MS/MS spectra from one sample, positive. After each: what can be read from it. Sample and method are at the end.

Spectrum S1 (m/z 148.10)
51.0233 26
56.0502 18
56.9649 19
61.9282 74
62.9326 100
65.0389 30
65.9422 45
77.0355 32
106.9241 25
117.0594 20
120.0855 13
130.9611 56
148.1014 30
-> Likely inorganic or metal-containing ion. A better scan would help confirm this. Estimated probability 0.78. Observed at 806 s.

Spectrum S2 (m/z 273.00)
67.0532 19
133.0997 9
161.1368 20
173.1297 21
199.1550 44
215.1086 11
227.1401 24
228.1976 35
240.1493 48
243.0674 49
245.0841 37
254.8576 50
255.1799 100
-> Likely inorganic or metal-containing ion. A better scan would help confirm this. Estimated probability 0.78. Observed at 805 s.

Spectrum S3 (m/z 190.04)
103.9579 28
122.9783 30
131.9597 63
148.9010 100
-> Likely inorganic or metal-containing ion. A better scan would help confirm this. Estimated probability 0.78. Observed at 806 s.

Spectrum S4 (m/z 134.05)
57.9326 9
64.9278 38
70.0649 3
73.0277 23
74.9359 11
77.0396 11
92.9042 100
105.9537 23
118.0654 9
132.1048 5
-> Likely inorganic or metal-containing ion. Estimated probability 0.80. Observed at 806 s.

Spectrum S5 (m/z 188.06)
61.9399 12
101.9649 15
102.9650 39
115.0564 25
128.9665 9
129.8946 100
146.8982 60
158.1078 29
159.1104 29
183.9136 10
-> Likely inorganic or metal-containing ion. A better scan would help confirm this. Estimated probability 0.78. Observed at 806 s.

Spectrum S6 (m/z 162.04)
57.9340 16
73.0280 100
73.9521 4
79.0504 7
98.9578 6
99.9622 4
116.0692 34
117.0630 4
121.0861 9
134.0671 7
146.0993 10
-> Low-mass fragments fit 73.0280 C3H5O2+. Observed at 806 s.

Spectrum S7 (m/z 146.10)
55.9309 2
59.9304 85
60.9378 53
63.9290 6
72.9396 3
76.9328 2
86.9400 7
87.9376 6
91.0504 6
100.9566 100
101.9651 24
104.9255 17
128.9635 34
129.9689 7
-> Likely inorganic or metal-containing ion. Estimated probability 0.80. Observed at 807 s.

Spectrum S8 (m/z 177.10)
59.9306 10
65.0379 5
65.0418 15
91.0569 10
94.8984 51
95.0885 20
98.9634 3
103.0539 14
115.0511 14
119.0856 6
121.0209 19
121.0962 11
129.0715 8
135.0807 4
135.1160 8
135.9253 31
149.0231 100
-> Low-mass fragments fit 103.0539 C8H7+. Observed at 807 s.

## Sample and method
Species: Mus musculus
Mass spectrometer: ABI Sciex 5600 TripleTOF
Material: serum
Treatment: none (chow diet)
Genotype: Ahr heterozygous (Ahr+/-)
Run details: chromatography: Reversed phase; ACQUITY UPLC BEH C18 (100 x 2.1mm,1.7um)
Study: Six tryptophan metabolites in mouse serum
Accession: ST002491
